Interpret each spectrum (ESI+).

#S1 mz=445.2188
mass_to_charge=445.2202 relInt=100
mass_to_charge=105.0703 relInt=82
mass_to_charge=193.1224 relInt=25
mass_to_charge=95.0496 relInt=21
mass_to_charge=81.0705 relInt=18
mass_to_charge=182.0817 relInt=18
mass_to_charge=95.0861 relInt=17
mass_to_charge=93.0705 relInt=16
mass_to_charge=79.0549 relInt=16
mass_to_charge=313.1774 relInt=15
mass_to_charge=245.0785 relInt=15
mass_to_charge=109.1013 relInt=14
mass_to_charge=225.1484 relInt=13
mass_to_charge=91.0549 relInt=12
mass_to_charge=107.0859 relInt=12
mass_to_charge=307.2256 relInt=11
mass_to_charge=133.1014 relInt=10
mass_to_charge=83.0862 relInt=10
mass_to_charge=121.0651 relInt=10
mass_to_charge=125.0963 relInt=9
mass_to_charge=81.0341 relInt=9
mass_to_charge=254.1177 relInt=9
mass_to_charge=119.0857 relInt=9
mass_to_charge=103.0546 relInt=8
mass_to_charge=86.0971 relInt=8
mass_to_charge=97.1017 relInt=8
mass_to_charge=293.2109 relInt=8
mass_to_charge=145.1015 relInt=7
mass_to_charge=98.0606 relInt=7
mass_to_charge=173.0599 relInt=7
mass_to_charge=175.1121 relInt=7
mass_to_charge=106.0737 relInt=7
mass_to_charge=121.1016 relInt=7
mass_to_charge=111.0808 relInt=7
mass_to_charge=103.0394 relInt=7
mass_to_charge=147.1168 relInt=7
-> Losses from the precursor: C5H8O4 to 313.1774. Low-mass fragments fit 147.1168 C11H15+, 145.1015 C11H13+, 133.1014 C10H13+, 125.0963 C8H13O+, 121.1016 C9H13+, 121.0651 C8H9O+, 119.0857 C9H11+, 111.0808 C7H11O+, 109.1013 C8H13+, 107.0859 C8H11+, 105.0703 C8H9+, 103.0546 C8H7+, 103.0394 C4H7O3+, 98.0606 C5H8NO+, 97.1017 C7H13+, 95.0861 C7H11+, 95.0496 C6H7O+, 93.0705 C7H9+, 91.0549 C7H7+, 86.0971 C5H12N+, 83.0862 C6H11+, 81.0705 C6H9+, 81.0341 C5H5O+. Commonly read as 91.0549 (benzyl or tropylium), though other structures fit. No formula scored well. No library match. RT 12.1 min.

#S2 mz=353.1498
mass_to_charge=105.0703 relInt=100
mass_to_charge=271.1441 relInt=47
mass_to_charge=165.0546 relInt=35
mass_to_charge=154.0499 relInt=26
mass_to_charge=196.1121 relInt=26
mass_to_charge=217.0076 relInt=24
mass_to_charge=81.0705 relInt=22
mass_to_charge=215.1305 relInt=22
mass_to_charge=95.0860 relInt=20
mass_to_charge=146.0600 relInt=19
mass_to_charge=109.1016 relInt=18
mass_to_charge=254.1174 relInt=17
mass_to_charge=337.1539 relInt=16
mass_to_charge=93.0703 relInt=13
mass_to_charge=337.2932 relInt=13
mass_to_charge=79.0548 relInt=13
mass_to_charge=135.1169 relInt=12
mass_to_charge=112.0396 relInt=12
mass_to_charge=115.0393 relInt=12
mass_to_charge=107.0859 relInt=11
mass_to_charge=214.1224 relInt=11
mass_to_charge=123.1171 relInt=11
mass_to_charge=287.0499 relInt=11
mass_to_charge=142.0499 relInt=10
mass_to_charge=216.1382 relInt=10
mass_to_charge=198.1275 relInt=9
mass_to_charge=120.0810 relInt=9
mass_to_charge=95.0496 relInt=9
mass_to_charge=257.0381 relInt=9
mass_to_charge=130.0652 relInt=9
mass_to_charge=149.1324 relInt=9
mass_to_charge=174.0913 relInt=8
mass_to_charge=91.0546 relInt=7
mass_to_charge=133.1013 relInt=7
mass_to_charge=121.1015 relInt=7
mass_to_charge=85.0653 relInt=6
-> Tentative formulas, best first: C20H21N2O4+ (score 0.77, explains 82%). The first would be C20H20N2O4 as [M+H]+. Under C20H21N2O4+: fragments: 271.1441 C16H19N2O2+, 254.1174 C16H16NO2+, 216.1382 C14H18NO+, 214.1224 C14H16NO+, 198.1275 C14H16N+, 196.1121 C14H14N+, 174.0913 C11H12NO+, 165.0546 C9H9O3+, 154.0499 C7H8NO3+, 146.0600 C9H8NO+, 142.0499 C6H8NO3+, 135.1169 C10H15+, 133.1013 C10H13+, 130.0652 C9H8N+, 123.1171 C9H15+, 121.1015 C9H13+, 120.0810 C8H10N+, 115.0393 C5H7O3+, 112.0396 C5H6NO2+, 109.1016 C8H13+, 107.0859 C8H11+, 105.0703 C8H9+, 95.0860 C7H11+, 95.0496 C6H7O+, 93.0703 C7H9+, 91.0546 C7H7+, 85.0653 C5H9O+, 81.0705 C6H9+, 79.0548 C6H7+. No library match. RT 12.0 min.

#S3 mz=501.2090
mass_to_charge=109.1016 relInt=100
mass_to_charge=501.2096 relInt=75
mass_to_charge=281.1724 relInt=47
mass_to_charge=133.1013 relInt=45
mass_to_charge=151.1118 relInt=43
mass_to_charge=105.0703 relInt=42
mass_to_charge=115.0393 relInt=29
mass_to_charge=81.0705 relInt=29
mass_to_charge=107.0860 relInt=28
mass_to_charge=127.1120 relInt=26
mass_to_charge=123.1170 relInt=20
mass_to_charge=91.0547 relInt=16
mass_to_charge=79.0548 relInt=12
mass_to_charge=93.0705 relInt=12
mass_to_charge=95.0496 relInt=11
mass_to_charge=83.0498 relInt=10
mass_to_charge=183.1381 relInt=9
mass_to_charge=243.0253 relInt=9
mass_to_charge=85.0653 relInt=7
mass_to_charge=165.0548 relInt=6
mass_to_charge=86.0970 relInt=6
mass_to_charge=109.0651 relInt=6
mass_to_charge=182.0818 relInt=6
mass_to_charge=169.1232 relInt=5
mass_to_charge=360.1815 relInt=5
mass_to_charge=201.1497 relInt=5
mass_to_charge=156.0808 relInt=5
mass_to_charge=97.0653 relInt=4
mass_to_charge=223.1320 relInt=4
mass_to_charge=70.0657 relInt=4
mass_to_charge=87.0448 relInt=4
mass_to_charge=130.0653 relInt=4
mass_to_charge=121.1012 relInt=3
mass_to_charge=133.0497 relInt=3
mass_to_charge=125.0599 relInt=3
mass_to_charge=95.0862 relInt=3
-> Likely formula C25H34O9 ([M+Na]+, ion C25H34NaO9+). A better scan would help confirm this. Estimated probability 0.88. RT 12.1 min.
Fragment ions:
79.0548 C6H7+
81.0705 C6H9+
83.0498 C5H7O+
85.0653 C5H9O+
91.0547 C7H7+
93.0705 C7H9+
95.0496 C6H7O+
97.0653 C6H9O+
105.0703 C8H9+
107.0860 C8H11+
109.0651 C7H9O+
109.1016 C8H13+
115.0393 C5H7O3+
123.1170 C9H15+
127.1120 C8H15O+
133.1013 C10H13+
151.1118 C10H15O+
165.0548 C9H9O3+
169.1232 C10H17O2+
183.1381 C11H19O2+
201.1497 C11H21O3+
281.1724 C14H26NaO4+
501.2096 C25H34NaO9+ (precursor)

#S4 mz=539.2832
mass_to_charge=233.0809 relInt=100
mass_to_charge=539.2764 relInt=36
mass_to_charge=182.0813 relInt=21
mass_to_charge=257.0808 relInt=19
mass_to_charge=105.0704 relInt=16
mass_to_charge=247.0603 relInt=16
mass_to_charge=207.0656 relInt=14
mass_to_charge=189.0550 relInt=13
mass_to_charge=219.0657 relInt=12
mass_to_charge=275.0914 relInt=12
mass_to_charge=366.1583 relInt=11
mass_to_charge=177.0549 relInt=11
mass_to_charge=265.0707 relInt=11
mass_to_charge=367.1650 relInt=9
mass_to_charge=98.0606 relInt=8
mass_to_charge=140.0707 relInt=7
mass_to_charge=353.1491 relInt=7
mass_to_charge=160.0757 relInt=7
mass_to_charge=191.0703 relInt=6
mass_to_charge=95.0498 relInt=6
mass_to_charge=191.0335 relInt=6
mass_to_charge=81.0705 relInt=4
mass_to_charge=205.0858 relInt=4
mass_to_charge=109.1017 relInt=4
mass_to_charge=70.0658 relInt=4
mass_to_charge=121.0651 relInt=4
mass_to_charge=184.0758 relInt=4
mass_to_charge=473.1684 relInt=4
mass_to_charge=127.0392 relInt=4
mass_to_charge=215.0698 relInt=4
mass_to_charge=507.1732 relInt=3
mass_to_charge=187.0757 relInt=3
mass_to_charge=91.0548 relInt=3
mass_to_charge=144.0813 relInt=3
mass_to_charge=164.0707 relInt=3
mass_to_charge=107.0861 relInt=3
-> Low-mass fragments fit 160.0757 C10H10NO+, 140.0707 C7H10NO2+, 105.0704 C8H9+, 98.0606 C5H8NO+, 95.0498 C6H7O+. No formula scored well. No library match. RT 12.1 min.

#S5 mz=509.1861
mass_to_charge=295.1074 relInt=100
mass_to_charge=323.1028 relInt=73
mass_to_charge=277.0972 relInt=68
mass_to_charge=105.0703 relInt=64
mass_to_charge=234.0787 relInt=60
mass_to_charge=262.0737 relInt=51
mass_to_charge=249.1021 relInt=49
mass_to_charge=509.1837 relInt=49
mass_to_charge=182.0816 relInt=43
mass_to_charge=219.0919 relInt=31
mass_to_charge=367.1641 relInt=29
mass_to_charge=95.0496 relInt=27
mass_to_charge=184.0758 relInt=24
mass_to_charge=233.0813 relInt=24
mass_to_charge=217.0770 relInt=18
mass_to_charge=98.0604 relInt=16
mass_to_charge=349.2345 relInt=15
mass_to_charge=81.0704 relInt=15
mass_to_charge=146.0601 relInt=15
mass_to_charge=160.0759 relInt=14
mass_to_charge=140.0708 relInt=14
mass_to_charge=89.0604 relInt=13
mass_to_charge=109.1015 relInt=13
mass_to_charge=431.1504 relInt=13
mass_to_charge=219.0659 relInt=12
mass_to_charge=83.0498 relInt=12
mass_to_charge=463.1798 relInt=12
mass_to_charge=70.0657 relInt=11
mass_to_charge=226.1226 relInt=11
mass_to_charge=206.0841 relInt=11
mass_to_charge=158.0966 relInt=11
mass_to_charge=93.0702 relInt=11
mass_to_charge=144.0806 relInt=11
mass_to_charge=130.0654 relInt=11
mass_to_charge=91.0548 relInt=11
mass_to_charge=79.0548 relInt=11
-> Low-mass fragments fit 160.0759 C10H10NO+, 158.0966 C11H12N+, 146.0601 C9H8NO+, 140.0708 C7H10NO2+, 130.0654 C9H8N+, 109.1015 C8H13+, 105.0703 C8H9+, 98.0604 C5H8NO+, 95.0496 C6H7O+, 93.0702 C7H9+, 91.0548 C7H7+, 89.0604 C4H9O2+, 81.0704 C6H9+, 79.0548 C6H7+, 70.0657 C4H8N+. Tentative formulas, best first: C26H29N4O5S+ (score 0.14, explains 92%). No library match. RT 12.1 min.

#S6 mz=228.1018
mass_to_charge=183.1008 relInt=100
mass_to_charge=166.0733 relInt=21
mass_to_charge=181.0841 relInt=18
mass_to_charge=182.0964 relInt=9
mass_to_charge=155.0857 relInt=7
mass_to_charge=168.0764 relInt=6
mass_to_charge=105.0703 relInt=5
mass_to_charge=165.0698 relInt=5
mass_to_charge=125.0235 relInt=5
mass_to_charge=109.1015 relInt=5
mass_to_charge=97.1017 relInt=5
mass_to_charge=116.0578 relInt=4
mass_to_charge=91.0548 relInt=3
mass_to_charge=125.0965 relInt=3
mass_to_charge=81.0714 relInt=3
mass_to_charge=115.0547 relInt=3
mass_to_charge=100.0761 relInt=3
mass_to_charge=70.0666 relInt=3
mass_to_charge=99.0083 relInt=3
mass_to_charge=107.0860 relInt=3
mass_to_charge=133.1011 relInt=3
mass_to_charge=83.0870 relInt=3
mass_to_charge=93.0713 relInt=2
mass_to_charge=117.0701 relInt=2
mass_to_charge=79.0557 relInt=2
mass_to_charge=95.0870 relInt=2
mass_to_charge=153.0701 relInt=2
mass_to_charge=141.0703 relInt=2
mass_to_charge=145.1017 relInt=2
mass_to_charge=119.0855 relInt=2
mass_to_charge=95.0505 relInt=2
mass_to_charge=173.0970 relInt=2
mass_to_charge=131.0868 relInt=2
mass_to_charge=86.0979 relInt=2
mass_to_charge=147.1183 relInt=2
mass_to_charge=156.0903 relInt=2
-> Best ion formula, uncertain: C14H14NO2+. This spectrum alone may not be enough to confirm it. Much of the strong signal is not assigned to this ion. RT 12.1 min.

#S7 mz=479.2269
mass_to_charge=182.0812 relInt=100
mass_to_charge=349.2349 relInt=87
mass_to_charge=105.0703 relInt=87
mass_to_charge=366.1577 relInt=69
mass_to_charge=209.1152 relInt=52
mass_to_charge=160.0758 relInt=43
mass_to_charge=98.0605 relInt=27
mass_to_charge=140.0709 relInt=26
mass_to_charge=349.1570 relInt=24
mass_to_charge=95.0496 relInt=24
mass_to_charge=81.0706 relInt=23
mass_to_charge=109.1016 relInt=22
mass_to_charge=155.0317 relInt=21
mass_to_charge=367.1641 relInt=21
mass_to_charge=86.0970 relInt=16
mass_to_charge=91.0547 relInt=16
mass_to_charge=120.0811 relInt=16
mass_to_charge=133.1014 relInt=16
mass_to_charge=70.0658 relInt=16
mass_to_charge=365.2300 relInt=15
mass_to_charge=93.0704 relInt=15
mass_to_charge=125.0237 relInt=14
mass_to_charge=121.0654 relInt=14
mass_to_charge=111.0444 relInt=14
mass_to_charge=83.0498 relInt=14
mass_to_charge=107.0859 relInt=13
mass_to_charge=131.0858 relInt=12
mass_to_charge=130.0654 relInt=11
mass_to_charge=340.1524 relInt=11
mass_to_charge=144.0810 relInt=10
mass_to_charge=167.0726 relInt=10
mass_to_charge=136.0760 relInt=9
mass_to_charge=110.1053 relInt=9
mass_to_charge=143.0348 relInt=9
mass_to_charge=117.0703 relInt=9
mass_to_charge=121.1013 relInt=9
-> Low-mass fragments fit 160.0758 C10H10NO+, 144.0810 C10H10N+, 140.0709 C7H10NO2+, 136.0760 C8H10NO+, 133.1014 C10H13+, 131.0858 C10H11+, 130.0654 C9H8N+, 125.0237 C6H5O3+, 121.1013 C9H13+, 121.0654 C8H9O+, 120.0811 C8H10N+, 117.0703 C9H9+, 111.0444 C6H7O2+, 109.1016 C8H13+, 107.0859 C8H11+, 105.0703 C8H9+, 98.0605 C5H8NO+, 95.0496 C6H7O+, 93.0704 C7H9+, 91.0547 C7H7+, 86.0970 C5H12N+, 83.0498 C5H7O+, 70.0658 C4H8N+. Commonly read as 120.0811 (phenylalanine immonium), 91.0547 (benzyl or tropylium), 70.0658 (proline immonium), though other structures fit. No formula scored well. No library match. RT 12.0 min.

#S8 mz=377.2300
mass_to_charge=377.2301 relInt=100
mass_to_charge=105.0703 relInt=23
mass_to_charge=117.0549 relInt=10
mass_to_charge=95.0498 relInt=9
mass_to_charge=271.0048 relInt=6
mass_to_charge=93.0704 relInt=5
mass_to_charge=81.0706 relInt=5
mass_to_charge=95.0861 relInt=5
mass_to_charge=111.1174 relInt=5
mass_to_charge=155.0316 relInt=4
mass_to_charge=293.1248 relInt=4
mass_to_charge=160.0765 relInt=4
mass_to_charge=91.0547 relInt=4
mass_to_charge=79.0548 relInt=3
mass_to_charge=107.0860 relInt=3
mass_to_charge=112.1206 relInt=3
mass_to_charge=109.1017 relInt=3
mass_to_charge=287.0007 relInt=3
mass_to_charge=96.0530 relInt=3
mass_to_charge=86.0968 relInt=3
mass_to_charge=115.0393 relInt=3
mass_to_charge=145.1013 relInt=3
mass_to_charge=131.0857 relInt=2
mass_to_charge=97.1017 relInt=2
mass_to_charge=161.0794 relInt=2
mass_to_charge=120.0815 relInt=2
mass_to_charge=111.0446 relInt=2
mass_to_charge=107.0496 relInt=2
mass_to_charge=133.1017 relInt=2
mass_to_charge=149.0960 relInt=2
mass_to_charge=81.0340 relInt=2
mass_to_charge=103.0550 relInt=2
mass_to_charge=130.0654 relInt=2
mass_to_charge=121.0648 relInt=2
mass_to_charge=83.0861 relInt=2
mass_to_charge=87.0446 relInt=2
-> Low-mass fragments fit 145.1013 C11H13+, 133.1017 C10H13+, 131.0857 C10H11+, 130.0654 C9H8N+, 121.0648 C8H9O+, 120.0815 C8H10N+, 117.0549 C5H9O3+, 115.0393 C5H7O3+, 111.1174 C8H15+, 111.0446 C6H7O2+, 109.1017 C8H13+, 107.0860 C8H11+, 107.0496 C7H7O+, 105.0703 C8H9+, 97.1017 C7H13+, 95.0861 C7H11+, 95.0498 C6H7O+, 93.0704 C7H9+, 91.0547 C7H7+, 87.0446 C4H7O2+, 86.0968 C5H12N+, 83.0861 C6H11+, 81.0340 C5H5O+, 79.0548 C6H7+. Commonly read as 91.0547 (benzyl or tropylium), though other structures fit. No formula scored well. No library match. RT 12.0 min.

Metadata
Study organism: Streptomyces
Acquired on: Q Exactive
Extract: methanol
Genotype: wild type
Title: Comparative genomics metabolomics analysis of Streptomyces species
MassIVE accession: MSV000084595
